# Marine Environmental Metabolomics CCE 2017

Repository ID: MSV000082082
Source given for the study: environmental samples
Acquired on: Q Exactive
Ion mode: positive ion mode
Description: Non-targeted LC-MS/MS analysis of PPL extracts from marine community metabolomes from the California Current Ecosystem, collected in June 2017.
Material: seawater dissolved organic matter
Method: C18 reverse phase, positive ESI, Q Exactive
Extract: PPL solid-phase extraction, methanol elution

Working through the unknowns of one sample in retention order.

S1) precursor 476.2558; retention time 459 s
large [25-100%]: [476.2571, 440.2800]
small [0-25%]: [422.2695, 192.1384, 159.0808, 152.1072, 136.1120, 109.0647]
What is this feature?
Small ions: 152.1072 C9H14NO+, 109.0647 C7H9O+.

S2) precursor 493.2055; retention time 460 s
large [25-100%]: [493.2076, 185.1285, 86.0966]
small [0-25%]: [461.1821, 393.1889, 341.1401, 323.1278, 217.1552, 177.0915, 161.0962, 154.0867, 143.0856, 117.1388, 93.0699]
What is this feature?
Small ions: 154.0867 C8H12NO2+, 143.0856 C11H11+, 117.1388 C6H17N2+, 93.0699 C7H9+, 86.0966 C5H12N+. Possible markers: 86.0966 (leucine or isoleucine immonium).

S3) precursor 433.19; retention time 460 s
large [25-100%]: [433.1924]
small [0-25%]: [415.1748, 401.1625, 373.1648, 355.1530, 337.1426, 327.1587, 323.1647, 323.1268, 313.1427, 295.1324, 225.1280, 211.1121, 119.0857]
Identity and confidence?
Small ions: 119.0857 C9H11+.

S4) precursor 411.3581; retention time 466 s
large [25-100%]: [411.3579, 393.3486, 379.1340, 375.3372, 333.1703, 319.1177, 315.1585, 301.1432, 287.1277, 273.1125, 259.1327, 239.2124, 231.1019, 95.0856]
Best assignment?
Small ions: 95.0856 C7H11+.

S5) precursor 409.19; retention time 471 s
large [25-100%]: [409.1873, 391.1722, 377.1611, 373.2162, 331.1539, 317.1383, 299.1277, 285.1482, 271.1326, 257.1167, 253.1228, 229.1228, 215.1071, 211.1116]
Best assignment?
Probably not a sample metabolite as such: calcium adduct ion, CaC17H36NO5Cl+.

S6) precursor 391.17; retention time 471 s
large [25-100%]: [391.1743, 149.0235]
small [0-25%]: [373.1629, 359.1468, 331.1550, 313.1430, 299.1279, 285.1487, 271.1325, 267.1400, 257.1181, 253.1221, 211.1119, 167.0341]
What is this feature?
Unassigned.

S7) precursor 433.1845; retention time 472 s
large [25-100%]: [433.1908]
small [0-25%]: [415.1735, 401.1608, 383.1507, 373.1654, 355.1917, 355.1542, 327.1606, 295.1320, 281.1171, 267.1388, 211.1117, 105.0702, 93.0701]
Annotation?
Small ions: 105.0702 C8H9+, 93.0701 C7H9+.

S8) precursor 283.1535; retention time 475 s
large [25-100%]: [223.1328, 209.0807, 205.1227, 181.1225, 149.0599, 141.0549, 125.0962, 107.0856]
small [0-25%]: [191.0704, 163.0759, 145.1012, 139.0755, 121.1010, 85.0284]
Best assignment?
Small ions: 145.1012 C11H13+, 141.0549 C7H9O3+, 125.0962 C8H13O+, 121.1010 C9H13+, 107.0856 C8H11+, 85.0284 C4H5O2+.

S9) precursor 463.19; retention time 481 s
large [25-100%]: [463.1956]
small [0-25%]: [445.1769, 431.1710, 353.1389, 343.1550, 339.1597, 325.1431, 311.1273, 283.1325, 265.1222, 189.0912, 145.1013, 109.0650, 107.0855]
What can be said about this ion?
Small ions: 145.1013 C11H13+, 109.0650 C7H9O+, 107.0855 C8H11+.

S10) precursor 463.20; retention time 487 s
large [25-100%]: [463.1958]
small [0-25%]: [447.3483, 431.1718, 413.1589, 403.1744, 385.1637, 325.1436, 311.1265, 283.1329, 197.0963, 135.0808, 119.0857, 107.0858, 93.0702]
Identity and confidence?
Small ions: 135.0808 C9H11O+, 119.0857 C9H11+, 107.0858 C8H11+, 93.0702 C7H9+.

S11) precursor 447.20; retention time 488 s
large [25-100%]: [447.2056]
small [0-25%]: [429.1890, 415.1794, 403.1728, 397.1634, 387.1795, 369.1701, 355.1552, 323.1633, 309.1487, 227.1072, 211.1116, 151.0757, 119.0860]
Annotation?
Small ions: 151.0757 C9H11O2+, 119.0860 C9H11+.

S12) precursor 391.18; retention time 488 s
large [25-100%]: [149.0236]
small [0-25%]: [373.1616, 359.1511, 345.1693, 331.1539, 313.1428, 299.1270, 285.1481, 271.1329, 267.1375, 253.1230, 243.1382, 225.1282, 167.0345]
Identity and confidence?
No annotation.

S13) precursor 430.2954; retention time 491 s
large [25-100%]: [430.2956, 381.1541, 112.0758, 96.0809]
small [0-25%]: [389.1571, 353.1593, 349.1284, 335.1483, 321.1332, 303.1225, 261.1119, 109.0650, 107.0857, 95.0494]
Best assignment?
Small ions: 112.0758 C6H10NO+, 109.0650 C7H9O+, 107.0857 C8H11+, 96.0809 C6H10N+, 95.0494 C6H7O+.

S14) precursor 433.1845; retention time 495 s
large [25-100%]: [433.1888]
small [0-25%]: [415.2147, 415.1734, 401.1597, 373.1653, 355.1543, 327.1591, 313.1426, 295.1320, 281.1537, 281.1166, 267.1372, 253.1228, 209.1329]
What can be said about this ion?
Unknown.

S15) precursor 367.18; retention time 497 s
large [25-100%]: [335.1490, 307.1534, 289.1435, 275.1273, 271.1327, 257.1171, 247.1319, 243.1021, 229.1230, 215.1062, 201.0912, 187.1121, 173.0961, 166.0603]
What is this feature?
Probably not a sample metabolite as such: calcium adduct ion, CaC18H31O5+.

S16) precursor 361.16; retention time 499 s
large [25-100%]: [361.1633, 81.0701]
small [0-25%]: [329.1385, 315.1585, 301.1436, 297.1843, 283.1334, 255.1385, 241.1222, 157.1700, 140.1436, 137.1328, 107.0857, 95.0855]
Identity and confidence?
Small ions: 157.1700 C9H21N2+, 140.1436 C9H18N+, 137.1328 C10H17+, 107.0857 C8H11+, 95.0855 C7H11+, 81.0701 C6H9+.

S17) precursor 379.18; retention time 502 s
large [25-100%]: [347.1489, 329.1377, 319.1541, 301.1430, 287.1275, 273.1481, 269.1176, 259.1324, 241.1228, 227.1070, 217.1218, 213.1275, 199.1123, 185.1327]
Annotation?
Probably not a sample metabolite as such: calcium adduct ion, CaC16H34NO4Cl+.

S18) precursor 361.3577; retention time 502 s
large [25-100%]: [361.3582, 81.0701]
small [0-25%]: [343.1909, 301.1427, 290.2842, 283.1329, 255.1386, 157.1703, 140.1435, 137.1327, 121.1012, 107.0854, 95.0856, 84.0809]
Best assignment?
Small ions: 157.1703 C9H21N2+, 140.1435 C9H18N+, 137.1327 C10H17+, 121.1012 C9H13+, 107.0854 C8H11+, 95.0856 C7H11+, 84.0809 C5H10N+, 81.0701 C6H9+.

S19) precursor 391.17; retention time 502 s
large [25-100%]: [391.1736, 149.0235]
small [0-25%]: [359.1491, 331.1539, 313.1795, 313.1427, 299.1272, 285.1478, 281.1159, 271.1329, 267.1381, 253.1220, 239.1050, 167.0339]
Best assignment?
No confident match or formula.

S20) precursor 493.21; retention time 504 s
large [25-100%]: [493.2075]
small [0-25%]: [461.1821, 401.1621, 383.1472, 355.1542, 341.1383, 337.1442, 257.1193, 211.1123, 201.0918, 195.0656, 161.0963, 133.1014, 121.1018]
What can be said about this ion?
Small ions: 133.1014 C10H13+, 121.1018 C9H13+.

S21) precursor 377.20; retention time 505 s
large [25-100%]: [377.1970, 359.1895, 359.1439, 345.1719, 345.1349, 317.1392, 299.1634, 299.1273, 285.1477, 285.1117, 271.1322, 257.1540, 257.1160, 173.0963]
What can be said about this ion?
Probably not a sample metabolite as such: calcium adduct ion, CaC17H36NO3Cl+.

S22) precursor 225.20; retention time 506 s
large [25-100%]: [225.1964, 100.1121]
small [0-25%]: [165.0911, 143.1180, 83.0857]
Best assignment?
No annotation.

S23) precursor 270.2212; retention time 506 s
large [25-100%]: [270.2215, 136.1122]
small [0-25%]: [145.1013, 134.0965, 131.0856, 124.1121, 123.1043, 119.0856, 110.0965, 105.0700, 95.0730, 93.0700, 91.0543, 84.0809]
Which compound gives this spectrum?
Small ions: 145.1013 C11H13+, 136.1122 C9H14N+, 134.0965 C9H12N+, 131.0856 C10H11+, 124.1121 C8H14N+, 119.0856 C9H11+, 105.0700 C8H9+, 93.0700 C7H9+, 91.0543 C7H7+, 84.0809 C5H10N+.

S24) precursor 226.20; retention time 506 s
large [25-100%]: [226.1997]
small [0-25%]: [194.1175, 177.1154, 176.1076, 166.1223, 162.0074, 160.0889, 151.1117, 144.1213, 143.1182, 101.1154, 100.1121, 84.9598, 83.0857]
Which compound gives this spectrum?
The ion is C13H25N2O+. What was isolated is the M+1 isotope of that ion.

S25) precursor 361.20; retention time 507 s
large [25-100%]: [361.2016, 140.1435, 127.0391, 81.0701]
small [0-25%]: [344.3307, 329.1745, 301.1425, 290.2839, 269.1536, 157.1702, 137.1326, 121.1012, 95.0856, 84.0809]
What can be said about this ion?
Small ions: 157.1702 C9H21N2+, 140.1435 C9H18N+, 137.1326 C10H17+, 127.0391 C6H7O3+, 121.1012 C9H13+, 95.0856 C7H11+, 84.0809 C5H10N+, 81.0701 C6H9+.

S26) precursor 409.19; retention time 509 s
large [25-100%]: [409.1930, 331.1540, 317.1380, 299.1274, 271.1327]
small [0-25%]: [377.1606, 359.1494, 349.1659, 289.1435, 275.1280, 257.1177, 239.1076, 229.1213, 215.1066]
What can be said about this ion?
Probably not a sample metabolite as such: calcium adduct ion, CaC17H36NO5Cl+.

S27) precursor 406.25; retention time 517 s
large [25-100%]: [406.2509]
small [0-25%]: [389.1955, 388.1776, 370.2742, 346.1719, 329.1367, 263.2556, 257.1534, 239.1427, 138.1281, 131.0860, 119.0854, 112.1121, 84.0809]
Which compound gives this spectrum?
Small ions: 138.1281 C9H16N+, 131.0860 C10H11+, 119.0854 C9H11+, 112.1121 C7H14N+, 84.0809 C5H10N+. Possible markers: 84.0809 (lysine or pipecolate immonium).

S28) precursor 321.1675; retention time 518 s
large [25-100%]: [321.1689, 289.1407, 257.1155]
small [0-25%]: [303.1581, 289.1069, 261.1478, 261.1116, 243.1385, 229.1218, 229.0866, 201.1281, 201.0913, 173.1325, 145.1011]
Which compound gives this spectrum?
Small ions: 145.1011 C11H13+.

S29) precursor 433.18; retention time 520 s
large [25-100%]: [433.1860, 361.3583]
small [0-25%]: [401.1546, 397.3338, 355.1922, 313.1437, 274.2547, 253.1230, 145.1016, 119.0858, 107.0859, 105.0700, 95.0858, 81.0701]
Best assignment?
Small ions: 145.1016 C11H13+, 119.0858 C9H11+, 107.0859 C8H11+, 105.0700 C8H9+, 95.0858 C7H11+, 81.0701 C6H9+.
